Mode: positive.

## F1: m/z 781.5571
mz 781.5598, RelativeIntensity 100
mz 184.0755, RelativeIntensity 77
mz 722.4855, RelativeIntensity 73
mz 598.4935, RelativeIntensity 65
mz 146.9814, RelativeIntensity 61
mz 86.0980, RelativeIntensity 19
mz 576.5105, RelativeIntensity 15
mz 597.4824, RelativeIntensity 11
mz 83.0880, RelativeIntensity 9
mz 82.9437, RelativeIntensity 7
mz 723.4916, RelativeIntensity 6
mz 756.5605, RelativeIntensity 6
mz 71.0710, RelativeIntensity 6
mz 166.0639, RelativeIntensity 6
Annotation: Ion formula probably C42H80NNaO8P+. The selected precursor is its M+1 isotope peak. Retention 1001 s.

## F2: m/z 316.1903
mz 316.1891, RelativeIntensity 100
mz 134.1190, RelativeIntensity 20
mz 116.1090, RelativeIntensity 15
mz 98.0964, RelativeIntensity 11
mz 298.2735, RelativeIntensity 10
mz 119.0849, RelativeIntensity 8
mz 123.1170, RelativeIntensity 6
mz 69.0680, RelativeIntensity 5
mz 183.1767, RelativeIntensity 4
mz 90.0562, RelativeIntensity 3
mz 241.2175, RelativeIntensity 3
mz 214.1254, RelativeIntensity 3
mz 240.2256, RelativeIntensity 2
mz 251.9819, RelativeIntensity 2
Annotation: Ion formula probably C17H27NNaO3+. This ion alone may not settle the call. Retention 970 s.

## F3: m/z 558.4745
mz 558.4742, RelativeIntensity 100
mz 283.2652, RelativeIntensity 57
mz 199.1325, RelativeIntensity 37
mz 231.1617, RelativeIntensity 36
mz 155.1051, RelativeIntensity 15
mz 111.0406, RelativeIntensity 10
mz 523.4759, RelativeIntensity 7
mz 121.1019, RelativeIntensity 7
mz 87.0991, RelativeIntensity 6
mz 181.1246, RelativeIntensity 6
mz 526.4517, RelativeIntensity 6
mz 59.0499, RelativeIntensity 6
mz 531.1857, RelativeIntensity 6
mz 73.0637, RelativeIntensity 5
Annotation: Ranked ion formulas (unconfirmed): C32H64NO6+, score 0.58. If C32H64NO6+: main product ions: 283.2652 C18H35O2+, 199.1325 C11H19O3+, 121.1019 C9H13+, 59.0499 C3H7O+. Retention 983 s.

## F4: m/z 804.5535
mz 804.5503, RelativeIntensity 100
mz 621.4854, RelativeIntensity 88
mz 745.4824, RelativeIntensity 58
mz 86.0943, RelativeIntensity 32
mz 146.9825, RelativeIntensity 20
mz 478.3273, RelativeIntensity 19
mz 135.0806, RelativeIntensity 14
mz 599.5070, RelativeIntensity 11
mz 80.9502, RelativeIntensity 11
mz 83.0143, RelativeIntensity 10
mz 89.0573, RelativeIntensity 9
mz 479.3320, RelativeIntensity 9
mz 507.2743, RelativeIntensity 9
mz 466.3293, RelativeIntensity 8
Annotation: Likely formula C44H80NO8P ([M+Na]+, ion C44H80NNaO8P+). Class: Glycerophospholipids. Retention 985 s.
Fragment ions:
135.0806: C9H11O+
146.9825: C2H5NaO4P+
478.3273: C22H50NNaO6P+
507.2743: C25H43NNaO6P+•
599.5070: C39H67O4+
745.4824: C41H71NaO8P+ (C3H9N lost)
804.5503: C44H80NNaO8P+ (precursor)

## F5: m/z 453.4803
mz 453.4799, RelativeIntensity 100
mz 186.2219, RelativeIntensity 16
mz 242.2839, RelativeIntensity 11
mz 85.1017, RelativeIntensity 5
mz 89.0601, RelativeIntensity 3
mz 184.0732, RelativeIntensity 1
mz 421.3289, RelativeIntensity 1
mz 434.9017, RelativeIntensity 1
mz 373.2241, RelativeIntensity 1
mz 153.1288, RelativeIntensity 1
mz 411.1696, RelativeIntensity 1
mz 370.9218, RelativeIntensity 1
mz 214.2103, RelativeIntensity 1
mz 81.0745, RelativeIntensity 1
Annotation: [M+H]+ of C29H60N2O; a weak lead is 1-dodecyl-3-hexadecylurea, CCCCCCCCCCCCCCCCNC(=O)NCCCCCCCCCCCC or something close to it. Class: Organic carbonic acids and derivatives. A better scan would help confirm this. Retention 997 s.
Chance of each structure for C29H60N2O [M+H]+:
1-dodecyl-3-hexadecylurea, CCCCCCCCCCCCCCCCNC(=O)NCCCCCCCCCCCC: 65%
other: 35%
Fragment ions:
85.1017: C6H13+
186.2219: C12H28N+
242.2839: C16H36N+
453.4799: C29H61N2O+ (precursor)

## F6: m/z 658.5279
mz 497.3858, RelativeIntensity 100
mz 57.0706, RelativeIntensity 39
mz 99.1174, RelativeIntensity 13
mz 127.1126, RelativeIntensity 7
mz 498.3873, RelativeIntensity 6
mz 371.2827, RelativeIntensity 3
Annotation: Likely formula C37H68O8 ([M+NH4]+, ion C37H72NO8+). Class: Carboxylic acids and derivatives. Retention 994 s.
Chance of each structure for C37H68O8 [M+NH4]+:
CCCCC(CC)C(=O)OCC(COC(=O)C(CC)CCCC)(COC(=O)C(CC)CCCC)COC(=O)C(CC)CCCC: 43%
CCCC(CCC)C(=O)OCC(COC(=O)C(CCC)CCC)(COC(=O)C(CCC)CCC)COC(=O)C(CCC)CCC: 13%
CC(C)C(C(=O)OCC(COC(=O)C(C(C)C)C(C)C)(COC(=O)C(C(C)C)C(C)C)COC(=O)C(C(C)C)C(C)C)C(C)C: 5%
[3-octanoyloxy-2,2-bis(octanoyloxymethyl)propyl] octanoate, CCCCCCCC(=O)OCC(COC(=O)CCCCCCC)(COC(=O)CCCCCCC)COC(=O)CCCCCCC: 4%
other: 35%
Fragment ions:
57.0706: C4H9+
99.1174: C7H15+
127.1126: C8H15O+
497.3858: C29H53O6+

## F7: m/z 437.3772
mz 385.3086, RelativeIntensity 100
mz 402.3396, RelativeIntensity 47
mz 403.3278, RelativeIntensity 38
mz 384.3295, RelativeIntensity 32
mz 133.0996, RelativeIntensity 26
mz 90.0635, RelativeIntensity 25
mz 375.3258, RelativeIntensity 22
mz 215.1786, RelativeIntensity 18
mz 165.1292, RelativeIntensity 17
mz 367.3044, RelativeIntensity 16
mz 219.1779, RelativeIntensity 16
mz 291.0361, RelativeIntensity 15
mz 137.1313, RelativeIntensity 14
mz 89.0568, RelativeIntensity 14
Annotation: Mass differences fit H2O + NH3 to 402.3396. Retention 1000 s.

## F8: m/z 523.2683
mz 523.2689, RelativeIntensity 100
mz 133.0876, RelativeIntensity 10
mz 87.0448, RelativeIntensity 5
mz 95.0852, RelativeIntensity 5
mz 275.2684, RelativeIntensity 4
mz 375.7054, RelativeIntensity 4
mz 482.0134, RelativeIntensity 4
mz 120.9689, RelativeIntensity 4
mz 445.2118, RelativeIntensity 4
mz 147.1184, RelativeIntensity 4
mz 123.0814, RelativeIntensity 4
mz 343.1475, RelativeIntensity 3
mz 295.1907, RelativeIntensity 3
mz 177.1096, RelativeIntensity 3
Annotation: Unknown. Retention 984 s.

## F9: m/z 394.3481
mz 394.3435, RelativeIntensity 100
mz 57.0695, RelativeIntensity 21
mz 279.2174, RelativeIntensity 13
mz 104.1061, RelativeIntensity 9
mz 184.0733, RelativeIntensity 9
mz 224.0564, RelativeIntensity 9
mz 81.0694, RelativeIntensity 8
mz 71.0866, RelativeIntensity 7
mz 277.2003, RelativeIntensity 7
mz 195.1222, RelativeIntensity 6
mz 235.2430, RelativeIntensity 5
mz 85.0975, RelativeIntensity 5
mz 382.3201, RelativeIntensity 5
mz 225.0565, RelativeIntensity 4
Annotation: Unassigned. Retention 1011 s.

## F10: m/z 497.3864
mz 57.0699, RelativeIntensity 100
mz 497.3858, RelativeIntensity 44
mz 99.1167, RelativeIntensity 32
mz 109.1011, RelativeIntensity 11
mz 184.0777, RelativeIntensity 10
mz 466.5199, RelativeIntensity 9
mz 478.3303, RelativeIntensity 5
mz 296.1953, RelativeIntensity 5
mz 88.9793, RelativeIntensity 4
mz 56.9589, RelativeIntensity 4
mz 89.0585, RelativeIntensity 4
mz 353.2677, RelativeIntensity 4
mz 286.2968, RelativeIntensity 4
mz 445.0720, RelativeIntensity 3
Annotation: No confident match or formula. Retention 991 s.

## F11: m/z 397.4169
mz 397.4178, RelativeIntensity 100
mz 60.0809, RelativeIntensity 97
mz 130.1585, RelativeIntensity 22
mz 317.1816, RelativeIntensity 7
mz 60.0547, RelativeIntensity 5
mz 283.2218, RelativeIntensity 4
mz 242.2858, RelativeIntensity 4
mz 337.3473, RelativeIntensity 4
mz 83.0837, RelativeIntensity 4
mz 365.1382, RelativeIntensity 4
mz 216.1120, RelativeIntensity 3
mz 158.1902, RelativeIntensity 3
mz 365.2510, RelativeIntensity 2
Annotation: Likely formula C25H53N2O ([M]+, ion C25H53N2O+). Retention 1018 s.
Fragment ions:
60.0809: C3H10N+
130.1585: C8H20N+
242.2858: C16H36N+
337.3473: C23H45O+ (C2H8N2 lost)
397.4178: C25H53N2O+ (precursor)

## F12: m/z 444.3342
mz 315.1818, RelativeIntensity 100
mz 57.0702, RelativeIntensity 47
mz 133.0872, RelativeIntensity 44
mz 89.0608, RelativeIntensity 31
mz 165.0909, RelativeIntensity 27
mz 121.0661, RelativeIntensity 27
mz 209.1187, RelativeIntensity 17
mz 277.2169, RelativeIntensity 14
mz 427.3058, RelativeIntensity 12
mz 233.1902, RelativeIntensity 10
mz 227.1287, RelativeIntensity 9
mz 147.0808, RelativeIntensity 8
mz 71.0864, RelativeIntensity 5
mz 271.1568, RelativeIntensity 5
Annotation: Likely CC(C)(C)CC(C)(C)c1ccc(OCCOCCOCCOCCOCCO)cc1 (C24H42O6, [M+NH4]+). Class: Benzene and substituted derivatives. Retention 989 s.
Chance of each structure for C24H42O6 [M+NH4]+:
CC(C)(C)CC(C)(C)c1ccc(OCCOCCOCCOCCOCCO)cc1: 76%
other: 24%
Fragment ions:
57.0702: C4H9+ (*C(C)(C)C)
71.0864: C5H11+ (*CC(C)(C)C)
121.0661: C8H9O+
147.0808: C10H11O+
165.0909: C10H13O2+
209.1187: C12H17O3+
227.1287: C12H19O4+
233.1902: C16H25O+ (*CCOc1ccc(C(C)(C)CC(C)(C)C)cc1)
315.1818: C16H27O6+ (*c1ccc(OCCOCCOCCOCCOCCO)cc1)
427.3058: C24H43O6+ (NH3 lost)

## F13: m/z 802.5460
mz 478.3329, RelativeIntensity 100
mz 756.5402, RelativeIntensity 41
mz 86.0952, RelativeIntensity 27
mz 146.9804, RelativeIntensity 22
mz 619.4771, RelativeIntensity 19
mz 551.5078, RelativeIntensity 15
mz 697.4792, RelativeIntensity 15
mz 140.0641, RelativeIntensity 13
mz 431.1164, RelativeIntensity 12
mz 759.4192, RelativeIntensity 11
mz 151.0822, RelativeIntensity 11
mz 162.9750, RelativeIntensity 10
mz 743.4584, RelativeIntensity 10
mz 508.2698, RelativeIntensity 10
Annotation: Mass differences fit CH2O2 to 756.5402. Retention 999 s.

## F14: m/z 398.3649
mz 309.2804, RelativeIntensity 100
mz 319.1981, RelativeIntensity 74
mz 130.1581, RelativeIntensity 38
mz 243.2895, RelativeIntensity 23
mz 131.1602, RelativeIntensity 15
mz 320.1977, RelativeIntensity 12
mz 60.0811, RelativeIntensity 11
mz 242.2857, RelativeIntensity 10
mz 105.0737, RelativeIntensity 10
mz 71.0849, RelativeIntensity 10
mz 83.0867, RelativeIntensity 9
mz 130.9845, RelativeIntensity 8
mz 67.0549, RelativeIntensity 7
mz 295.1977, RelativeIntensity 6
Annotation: The ion is C24H48NO3+. Retention 981 s.

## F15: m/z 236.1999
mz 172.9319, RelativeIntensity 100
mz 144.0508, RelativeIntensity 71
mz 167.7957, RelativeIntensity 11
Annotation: The ion is C13H27NNaO+. This ion alone may not settle the call. Some main peaks are unassigned, so the spectrum may be mixed. Retention 1005 s.

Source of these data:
MS platform: 6545 Q-TOF LC/MS
Run type: pooled QC
Data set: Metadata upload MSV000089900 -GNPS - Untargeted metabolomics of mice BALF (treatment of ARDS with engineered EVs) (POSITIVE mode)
